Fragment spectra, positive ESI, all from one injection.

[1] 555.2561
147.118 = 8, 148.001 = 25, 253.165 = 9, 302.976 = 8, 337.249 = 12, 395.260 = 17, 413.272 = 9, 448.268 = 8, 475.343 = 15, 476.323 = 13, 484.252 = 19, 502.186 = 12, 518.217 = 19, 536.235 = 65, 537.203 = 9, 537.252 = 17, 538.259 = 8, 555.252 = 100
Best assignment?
Candidate ion formulas, none certain: C31H39O9+ (61% of fragment height). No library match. Elutes at 269 s.

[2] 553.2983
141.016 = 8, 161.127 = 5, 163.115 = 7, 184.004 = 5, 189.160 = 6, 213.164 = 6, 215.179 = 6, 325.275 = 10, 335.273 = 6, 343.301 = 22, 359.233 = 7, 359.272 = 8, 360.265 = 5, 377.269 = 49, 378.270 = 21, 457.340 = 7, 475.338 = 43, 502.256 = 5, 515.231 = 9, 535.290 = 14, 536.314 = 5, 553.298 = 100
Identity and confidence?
C27H47NNaO7S+; most likely C27H47NO7S as [M+Na]+. No structure assigned. The selected precursor is its M+1 isotope peak. Confidence 0.76. Elutes at 302 s.

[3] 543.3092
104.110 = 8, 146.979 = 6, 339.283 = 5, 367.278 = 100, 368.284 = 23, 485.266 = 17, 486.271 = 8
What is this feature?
Neutral losses: C6H8O6 to 367.278. Candidate ion formulas, none certain: C27H47N2O7S+ (81% of fragment height). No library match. Elutes at 361 s.

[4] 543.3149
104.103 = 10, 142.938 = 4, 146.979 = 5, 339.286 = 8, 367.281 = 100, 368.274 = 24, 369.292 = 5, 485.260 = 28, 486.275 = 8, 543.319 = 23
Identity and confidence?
Tentative composition C25H49N2NaO7P+. Another ion of the same compound would help confirm this. Confidence 0.54. Elutes at 363 s.
Peak formulas, by exact mass: 543.319: precursor | 485.260: C23H43NaO7P+ loss of C2H6N2

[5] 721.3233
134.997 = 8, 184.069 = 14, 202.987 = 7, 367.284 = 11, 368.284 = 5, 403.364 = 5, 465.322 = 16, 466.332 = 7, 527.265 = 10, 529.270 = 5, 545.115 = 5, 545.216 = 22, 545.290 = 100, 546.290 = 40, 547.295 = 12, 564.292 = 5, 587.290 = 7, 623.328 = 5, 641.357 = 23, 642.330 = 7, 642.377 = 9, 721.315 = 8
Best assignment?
Neutral losses: HPO3 to 641.357, C6H8O6 to 545.290. No formula scored well. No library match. Elutes at 408 s.

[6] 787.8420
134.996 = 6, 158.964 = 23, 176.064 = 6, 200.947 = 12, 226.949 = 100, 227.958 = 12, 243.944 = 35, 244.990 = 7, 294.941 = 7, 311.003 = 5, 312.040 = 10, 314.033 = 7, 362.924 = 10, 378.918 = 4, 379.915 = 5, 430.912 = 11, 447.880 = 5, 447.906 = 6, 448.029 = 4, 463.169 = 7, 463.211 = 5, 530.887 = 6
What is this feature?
Probably not a sample metabolite as such: salt cluster ion, C10H10NO23Na12+. Confidence 0.51. Elutes at 684 s.

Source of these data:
Source given for the study: animalia
Mass spectrometer: maXis
Preparation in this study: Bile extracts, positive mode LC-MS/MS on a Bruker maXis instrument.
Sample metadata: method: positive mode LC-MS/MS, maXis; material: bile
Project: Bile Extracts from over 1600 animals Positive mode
Keywords: Bile Acids, Animals, Bile Salts
